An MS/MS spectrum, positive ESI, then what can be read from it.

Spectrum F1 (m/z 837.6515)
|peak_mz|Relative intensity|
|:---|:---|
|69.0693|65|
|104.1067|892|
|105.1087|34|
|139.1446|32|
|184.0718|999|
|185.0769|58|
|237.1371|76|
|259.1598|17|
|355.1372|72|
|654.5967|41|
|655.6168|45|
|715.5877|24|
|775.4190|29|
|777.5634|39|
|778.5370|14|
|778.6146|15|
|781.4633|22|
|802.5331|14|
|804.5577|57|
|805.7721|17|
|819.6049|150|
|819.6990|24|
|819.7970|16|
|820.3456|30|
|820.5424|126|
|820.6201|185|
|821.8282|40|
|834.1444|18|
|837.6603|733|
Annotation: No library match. No confident formula. Precursor loses NH3 to 820.6201. Fragments with one fitting formula: 104.1067 C5H14NO+, 69.0693 C5H9+. Retention time: 284 s.

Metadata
Organism: Homo sapiens
Instrument: 6545 Q-TOF LC/MS
This injection: dose: 10 uL injection
Dataset: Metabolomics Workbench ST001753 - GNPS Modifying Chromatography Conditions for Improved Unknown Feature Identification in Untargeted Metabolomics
